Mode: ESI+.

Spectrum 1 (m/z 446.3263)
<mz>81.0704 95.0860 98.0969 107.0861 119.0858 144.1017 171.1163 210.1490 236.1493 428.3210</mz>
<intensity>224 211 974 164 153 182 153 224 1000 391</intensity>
<annotation>"C6H9+" "C7H11+" "C6H12N+" "C8H11+" "C9H11+" "C7H14NO2+" "C13H15+" "C12H20NO2+" "" ""</annotation>
ID: Composition C27H44NO4+; not identified further. Eluted at 10.0 min.

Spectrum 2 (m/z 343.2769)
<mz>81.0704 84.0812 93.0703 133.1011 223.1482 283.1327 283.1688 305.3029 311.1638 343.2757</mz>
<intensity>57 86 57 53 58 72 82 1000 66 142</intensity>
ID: Fragments with one fitting formula: 133.1011 C10H13+, 93.0703 C7H9+, 84.0812 C5H10N+, 81.0704 C6H9+. Eluted at 9.8 min.

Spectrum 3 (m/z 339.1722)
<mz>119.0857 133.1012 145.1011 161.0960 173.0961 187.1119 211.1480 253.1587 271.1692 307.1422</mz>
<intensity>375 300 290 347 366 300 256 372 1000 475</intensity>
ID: Fragments with one fitting formula: 173.0961 C12H13O+, 161.0960 C11H13O+, 145.1011 C11H13+, 133.1012 C10H13+, 119.0857 C9H11+. Eluted at 10.4 min.

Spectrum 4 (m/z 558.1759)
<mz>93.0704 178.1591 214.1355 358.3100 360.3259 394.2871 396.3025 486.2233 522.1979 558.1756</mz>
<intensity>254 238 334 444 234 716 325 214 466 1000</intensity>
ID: Fragments with one fitting formula: 93.0704 C7H9+. Eluted at 10.0 min.

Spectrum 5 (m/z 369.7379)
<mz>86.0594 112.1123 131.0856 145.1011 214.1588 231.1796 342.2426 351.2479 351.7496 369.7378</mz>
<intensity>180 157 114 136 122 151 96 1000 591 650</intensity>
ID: Fragments with one fitting formula: 145.1011 C11H13+, 131.0856 C10H11+, 112.1123 C7H14N+. Eluted at 8.5 min.

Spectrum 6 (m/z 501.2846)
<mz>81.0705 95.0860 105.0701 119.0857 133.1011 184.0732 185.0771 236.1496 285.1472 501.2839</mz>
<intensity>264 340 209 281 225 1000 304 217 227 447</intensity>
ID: Fragments with one fitting formula: 133.1011 C10H13+, 119.0857 C9H11+, 105.0701 C8H9+, 95.0860 C7H11+, 81.0705 C6H9+. Eluted at 10.4 min.

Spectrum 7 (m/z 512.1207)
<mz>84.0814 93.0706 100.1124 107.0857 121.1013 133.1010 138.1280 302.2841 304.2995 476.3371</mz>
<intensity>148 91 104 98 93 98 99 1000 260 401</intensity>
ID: Fragments with one fitting formula: 138.1280 C9H16N+, 121.1013 C9H13+, 107.0857 C8H11+, 100.1124 C6H14N+, 93.0706 C7H9+, 84.0814 C5H10N+. Eluted at 10.1 min.

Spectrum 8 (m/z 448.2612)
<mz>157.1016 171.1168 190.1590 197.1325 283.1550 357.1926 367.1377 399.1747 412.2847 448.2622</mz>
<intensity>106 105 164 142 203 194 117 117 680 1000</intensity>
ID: Neutral losses: HCl to 412.2847. Fragments with one fitting formula: 171.1168 C13H15+, 157.1016 C12H13+. Eluted at 8.6 min.

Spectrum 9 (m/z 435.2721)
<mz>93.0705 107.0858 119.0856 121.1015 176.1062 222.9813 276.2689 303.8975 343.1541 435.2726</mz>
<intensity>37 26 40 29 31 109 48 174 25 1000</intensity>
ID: Fragments with one fitting formula: 121.1015 C9H13+, 119.0856 C9H11+, 107.0858 C8H11+, 93.0705 C7H9+. Eluted at 9.2 min.

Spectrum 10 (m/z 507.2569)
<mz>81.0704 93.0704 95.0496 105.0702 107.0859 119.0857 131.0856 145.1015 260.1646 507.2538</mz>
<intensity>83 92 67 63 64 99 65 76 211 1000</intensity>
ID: Fragments with one fitting formula: 145.1015 C11H13+, 131.0856 C10H11+, 119.0857 C9H11+, 107.0859 C8H11+, 105.0702 C8H9+, 95.0496 C6H7O+, 93.0704 C7H9+, 81.0704 C6H9+. Eluted at 9.2 min.

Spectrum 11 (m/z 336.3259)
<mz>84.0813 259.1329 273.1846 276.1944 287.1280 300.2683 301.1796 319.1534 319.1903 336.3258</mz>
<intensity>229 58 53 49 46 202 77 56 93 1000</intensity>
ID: Tentative composition C22H42NO+. Eluted at 9.4 min.

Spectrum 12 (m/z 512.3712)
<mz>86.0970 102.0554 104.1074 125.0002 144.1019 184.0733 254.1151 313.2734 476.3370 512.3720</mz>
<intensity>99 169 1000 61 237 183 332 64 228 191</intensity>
<annotation>"C5H12N+" "C4H8NO2+" "C5H14NO+" "C2H6O4P+" "C7H14NO2+" "C5H15NO4P+" "C9H21NO5P+" "" "" "C25H55NO7P+ (precursor)"</annotation>
ID: C25H55NO7P+; most likely C25H54NO7P as [M+H]+. No structure assigned. Likely class: Glycerophospholipids. Eluted at 10.2 min.
Candidates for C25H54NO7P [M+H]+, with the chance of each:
  1-O-(2-methoxyhexadecyl)-glycerol-3-phosphocholine, CCCCCCCCCCCCCCC(COCC(O)COP(=O)([O-])OCC[N+](C)(C)C)OC 0.23
  other 0.77

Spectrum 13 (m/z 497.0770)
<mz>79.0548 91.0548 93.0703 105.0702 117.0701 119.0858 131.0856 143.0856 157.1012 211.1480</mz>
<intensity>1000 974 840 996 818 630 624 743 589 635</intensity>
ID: Candidate ion formulas, none certain: C17H21O17+ (86% of fragment height). Under C17H21O17+: fragments: 157.1012 C12H13+, 143.0856 C11H11+, 131.0856 C10H11+, 119.0858 C9H11+, 117.0701 C9H9+, 105.0702 C8H9+, 93.0703 C7H9+, 91.0548 C7H7+, 79.0548 C6H7+. Eluted at 9.0 min.

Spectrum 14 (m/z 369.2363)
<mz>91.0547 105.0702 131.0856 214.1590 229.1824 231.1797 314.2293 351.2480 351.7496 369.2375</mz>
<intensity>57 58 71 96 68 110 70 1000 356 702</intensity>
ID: Fragments with one fitting formula: 131.0856 C10H11+, 105.0702 C8H9+, 91.0547 C7H7+. Eluted at 8.2 min.

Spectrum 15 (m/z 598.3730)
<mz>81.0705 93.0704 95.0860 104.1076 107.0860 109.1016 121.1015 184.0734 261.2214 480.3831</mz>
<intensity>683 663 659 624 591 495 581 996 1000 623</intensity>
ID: Candidate ion formulas, none certain: C35H52NO7+ (91% of fragment height). Under C35H52NO7+: assigned ions: 261.2214 C18H29O+, 121.1015 C9H13+, 109.1016 C8H13+, 107.0860 C8H11+, 104.1076 C5H14NO+, 95.0860 C7H11+, 93.0704 C7H9+, 81.0705 C6H9+. Eluted at 9.8 min.

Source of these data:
Source given for the study: environmental samples
Instrument: Q Exactive
Extract: solid-phase extraction, PPL cartridge
Material: seawater dissolved organic matter
Setting: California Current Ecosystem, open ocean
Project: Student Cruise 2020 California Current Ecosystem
